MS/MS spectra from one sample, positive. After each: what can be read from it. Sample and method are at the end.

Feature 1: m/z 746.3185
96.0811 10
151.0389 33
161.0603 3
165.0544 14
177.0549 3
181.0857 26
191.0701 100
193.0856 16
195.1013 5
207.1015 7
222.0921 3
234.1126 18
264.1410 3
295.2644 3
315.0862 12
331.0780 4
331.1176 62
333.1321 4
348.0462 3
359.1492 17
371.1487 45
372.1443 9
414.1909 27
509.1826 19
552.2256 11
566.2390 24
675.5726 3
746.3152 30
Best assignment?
Low-mass fragments fit 96.0811 C6H10N+. Formula candidates: C41H48NO12+, score 0.28. Observed at 5.8 min.

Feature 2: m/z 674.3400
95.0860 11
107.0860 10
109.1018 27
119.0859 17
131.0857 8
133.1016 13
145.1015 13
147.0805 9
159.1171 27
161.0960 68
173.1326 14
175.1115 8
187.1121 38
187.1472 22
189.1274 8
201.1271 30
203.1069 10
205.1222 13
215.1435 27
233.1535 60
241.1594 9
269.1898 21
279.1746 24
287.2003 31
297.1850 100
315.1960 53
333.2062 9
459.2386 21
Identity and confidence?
C32H52NO14+; most likely C32H48O14 as [M+NH4]+. No structure assigned. This scan alone may not settle the call. Observed at 6.0 min.

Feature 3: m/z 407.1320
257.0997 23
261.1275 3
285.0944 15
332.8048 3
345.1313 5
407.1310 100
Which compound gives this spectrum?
Fragment formulas: 345.1313 C17H22NaO6+, 285.0944 C11H18NaO7+, 257.0997 C10H18NaO6+. Best ion formula, uncertain: C18H24NaO9+. Observed at 6.3 min.

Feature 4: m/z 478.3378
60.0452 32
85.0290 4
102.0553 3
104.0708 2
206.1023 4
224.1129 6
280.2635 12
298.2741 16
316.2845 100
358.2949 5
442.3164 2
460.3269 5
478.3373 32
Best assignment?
Mass differences fit C6H10O5 to 316.2845, C6H12O6 to 298.2741. Fragments: 316.2845 C18H38NO3+, 298.2741 C18H36NO2+, 60.0452 C2H6NO+. Tentatively the lipid HexCer 18:0;O2 (C24H47NO8, [M+H]+). Observed at 6.6 min.

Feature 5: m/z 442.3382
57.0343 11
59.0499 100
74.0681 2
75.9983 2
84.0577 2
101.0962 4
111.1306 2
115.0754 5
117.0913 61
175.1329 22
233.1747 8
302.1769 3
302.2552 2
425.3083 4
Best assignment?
Peaks explained: 117.0913 C6H13O2+, 59.0499 C3H7O+. Likely PPG (7), CC(O)COC(C)COC(C)COC(C)COC(C)COC(C)COC(C)CO (C21H44O8, [M+NH4]+). Observed at 6.3 min.
Candidates for C21H44O8 [M+NH4]+, with the chance of each: 86% PPG (7), CC(O)COC(C)COC(C)COC(C)COC(C)COC(C)COC(C)CO; 3% CC(O)COCC(C)OCC(C)OCC(C)OCC(C)OCC(C)OCC(C)O; 11% other

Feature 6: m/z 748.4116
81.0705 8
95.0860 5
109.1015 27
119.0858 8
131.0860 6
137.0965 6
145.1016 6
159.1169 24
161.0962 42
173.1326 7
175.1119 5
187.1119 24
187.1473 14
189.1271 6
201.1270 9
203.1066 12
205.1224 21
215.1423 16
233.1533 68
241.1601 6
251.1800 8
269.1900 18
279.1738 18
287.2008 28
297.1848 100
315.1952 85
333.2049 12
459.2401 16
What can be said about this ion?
Best ion formula, uncertain: C36H62NO15+. Observed at 6.6 min.

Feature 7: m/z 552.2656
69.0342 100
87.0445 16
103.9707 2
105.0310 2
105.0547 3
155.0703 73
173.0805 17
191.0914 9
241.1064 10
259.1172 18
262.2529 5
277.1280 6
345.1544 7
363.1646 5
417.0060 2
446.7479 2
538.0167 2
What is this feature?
Fragments: 259.1172 C12H19O6+, 191.0914 C8H15O5+, 173.0805 C8H13O4+, 155.0703 C8H11O3+, 87.0445 C4H7O2+, 69.0342 C4H5O+. Likely CC(O)CC(=O)OC(C)CC(=O)OC(C)CC(=O)OC(C)CC(=O)OC(C)CC(=O)OC(C)CC(=O)O (C24H38O13, [M+NH4]+). Observed at 6.8 min.
Candidates for C24H38O13 [M+NH4]+, with the chance of each: 78% CC(O)CC(=O)OC(C)CC(=O)OC(C)CC(=O)OC(C)CC(=O)OC(C)CC(=O)OC(C)CC(=O)O; 22% other

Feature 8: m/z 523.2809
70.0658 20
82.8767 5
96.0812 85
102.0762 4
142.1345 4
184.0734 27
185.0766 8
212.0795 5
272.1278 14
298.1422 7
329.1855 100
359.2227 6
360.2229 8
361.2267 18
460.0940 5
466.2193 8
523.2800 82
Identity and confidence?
Low-mass fragments fit 96.0812 C6H10N+. Formula candidates: C30H39N2O6+, score 0.44. Observed at 6.6 min.

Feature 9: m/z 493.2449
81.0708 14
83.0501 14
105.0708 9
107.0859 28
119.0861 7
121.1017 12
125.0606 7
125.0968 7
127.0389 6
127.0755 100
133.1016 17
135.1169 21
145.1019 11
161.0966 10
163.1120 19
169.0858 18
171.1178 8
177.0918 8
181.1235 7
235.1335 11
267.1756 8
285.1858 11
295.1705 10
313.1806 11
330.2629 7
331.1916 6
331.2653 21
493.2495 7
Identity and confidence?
Best ion formula, uncertain: C26H37O9+. This scan alone may not settle the call. Observed at 5.9 min.

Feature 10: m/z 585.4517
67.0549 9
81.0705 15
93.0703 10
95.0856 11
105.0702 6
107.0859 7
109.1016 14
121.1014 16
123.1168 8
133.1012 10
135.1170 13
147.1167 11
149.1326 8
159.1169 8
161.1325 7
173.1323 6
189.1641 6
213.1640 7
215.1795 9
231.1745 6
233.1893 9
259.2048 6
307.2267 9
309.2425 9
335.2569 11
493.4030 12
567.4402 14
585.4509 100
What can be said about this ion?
Fragment formulas: 567.4402 C37H59O4+, 135.1170 C10H15+, 121.1014 C9H13+, 109.1016 C8H13+, 95.0856 C7H11+, 81.0705 C6H9+. Best ion formula, uncertain: C37H61O5+. Observed at 6.6 min.

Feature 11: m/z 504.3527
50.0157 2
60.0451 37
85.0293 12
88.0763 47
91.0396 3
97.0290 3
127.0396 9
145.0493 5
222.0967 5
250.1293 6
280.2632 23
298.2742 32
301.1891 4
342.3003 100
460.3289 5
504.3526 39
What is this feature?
Mass differences fit C6H10O5 to 342.3003. Tentatively the lipid HexCer 20:1;O2 (C26H49NO8, [M+H]+). This scan alone may not settle the call. Observed at 7.0 min.

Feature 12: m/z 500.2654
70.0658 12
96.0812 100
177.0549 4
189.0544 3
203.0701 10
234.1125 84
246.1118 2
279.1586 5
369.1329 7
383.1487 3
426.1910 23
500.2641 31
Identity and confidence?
Low-mass fragments fit 96.0812 C6H10N+. Formula candidates: C28H38NO7+, score 0.47. Observed at 6.2 min.

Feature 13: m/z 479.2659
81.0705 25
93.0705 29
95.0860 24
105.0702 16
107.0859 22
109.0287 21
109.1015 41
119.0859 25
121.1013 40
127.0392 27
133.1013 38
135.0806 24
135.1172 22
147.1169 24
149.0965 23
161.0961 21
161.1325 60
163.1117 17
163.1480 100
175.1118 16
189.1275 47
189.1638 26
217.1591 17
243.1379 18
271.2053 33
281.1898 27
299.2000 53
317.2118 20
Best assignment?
Low-mass fragments fit 163.1480 C12H19+, 161.1325 C12H17+, 133.1013 C10H13+, 121.1013 C9H13+, 109.1015 C8H13+. Observed at 5.9 min.

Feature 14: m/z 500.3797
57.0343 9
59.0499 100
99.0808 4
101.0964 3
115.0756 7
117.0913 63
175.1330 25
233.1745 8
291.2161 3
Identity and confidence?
Main product ions: 175.1330 C9H19O3+, 117.0913 C6H13O2+, 59.0499 C3H7O+. Likely PPG (8), CC(O)COC(C)COC(C)COC(C)COC(C)COC(C)COC(C)COC(C)CO (C24H50O9, [M+NH4]+). Observed at 6.7 min.
Candidates for C24H50O9 [M+NH4]+, with the chance of each: 72% PPG (8), CC(O)COC(C)COC(C)COC(C)COC(C)COC(C)COC(C)COC(C)CO; 6% CC(O)COC(C)COC(C)COC(C)COCC(C)OCC(C)OCC(C)OCC(C)O; 22% other

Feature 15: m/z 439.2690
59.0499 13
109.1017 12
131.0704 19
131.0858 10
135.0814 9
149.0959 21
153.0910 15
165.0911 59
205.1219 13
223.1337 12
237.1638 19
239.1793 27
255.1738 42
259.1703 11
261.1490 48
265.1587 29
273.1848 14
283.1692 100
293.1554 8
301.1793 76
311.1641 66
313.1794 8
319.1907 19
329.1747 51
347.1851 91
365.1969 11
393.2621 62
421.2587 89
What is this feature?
Mass differences fit H2O to 421.2587. Peaks explained: 421.2587 C24H37O6+, 261.1490 C16H21O3+, 165.0911 C10H13O2+. C24H39O7+; most likely C24H38O7 as [M+H]+. No structure assigned. Observed at 6.5 min.

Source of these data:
Organism: Areca catechu
Mass spectrometer: Orbitrap Fusion
Setting: botanical garden, adult live plants
Material: leaf
Project: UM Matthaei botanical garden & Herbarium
